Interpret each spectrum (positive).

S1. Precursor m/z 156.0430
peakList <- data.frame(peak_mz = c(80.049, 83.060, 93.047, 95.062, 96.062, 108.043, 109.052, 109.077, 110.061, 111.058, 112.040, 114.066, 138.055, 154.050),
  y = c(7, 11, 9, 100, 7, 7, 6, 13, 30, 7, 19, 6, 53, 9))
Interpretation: Low-mass fragments fit 112.040 C5H6NO2+. Retention time: 15 s.

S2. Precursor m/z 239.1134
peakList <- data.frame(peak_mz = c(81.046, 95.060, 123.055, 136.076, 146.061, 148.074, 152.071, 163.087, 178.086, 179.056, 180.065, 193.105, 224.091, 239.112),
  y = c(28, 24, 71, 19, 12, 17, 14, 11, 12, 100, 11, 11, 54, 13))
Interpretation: Low-mass fragments fit 152.071 C8H10NO2+, 136.076 C8H10NO+. Possible markers: 136.076 (tyrosine immonium). Retention time: 24 s.

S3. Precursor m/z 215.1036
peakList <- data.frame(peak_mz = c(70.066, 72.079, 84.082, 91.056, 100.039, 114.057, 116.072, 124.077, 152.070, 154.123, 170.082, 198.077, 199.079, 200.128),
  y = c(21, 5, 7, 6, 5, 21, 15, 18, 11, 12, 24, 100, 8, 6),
  annotation = c("C4H8N+", NA, "C5H10N+", NA, "C4H6NO2+", NA, NA, NA, NA, NA, "C8H12NO3+", "C9H12NO4+", NA, NA))
Interpretation: Best ion formula, uncertain: C9H15N2O4+. The call may need more than this one scan. Retention time: 29 s.
Possible structures for C9H14N2O4 [M+H]+ (probability): 16% NC(=O)CCC(=O)N1CCCC1C(=O)O (in silico); 84% not listed

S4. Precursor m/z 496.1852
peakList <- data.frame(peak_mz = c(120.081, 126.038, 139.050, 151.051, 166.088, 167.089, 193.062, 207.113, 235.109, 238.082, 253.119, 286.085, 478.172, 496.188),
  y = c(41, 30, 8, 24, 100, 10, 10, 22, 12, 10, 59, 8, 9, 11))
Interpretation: Low-mass fragments fit 166.088 C9H12NO2+, 120.081 C8H10N+. Possible markers: 120.081 (phenylalanine immonium). Retention time: 136 s.

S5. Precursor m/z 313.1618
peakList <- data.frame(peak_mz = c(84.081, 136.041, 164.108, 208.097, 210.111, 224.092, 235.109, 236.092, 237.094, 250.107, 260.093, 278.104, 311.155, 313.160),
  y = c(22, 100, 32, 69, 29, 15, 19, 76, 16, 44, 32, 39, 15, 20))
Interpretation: Low-mass fragments fit 84.081 C5H10N+. Possible markers: 84.081 (lysine or pipecolate immonium). Retention time: 156 s.

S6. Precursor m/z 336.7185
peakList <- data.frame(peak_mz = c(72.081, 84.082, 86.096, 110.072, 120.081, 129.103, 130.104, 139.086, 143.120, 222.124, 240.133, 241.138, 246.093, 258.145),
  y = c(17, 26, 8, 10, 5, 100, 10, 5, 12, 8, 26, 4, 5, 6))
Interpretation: Low-mass fragments fit 129.103 C6H13N2O+, 120.081 C8H10N+, 86.096 C5H12N+, 84.082 C5H10N+, 72.081 C4H10N+. Possible markers: 84.082 (lysine or pipecolate immonium). Retention time: 181 s.

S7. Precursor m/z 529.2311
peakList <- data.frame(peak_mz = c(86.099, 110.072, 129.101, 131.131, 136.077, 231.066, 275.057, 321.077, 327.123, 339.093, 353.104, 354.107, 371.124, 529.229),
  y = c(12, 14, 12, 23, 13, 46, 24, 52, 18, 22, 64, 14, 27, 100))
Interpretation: No confident match or formula. Retention time: 185 s.

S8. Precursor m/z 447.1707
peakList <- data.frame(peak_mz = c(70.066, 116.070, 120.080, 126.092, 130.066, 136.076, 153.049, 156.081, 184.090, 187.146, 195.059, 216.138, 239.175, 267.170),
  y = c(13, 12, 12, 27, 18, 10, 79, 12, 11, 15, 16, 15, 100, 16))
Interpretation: Low-mass fragments fit 156.081 C11H10N+, 130.066 C9H8N+, 126.092 C7H12NO+, 70.066 C4H8N+. Possible markers: 130.066 (indole methylene). Retention time: 192 s.

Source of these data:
Organism or sample type: Mus musculus
MS platform: maXis
Extract: 50% methanol
Time: day 10
Method: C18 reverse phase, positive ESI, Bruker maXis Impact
Material: feces
Treatment: Salmonella infection
Sex: female
Health: healthy
Data set: SEED - Mouse Fecal Samples
Repository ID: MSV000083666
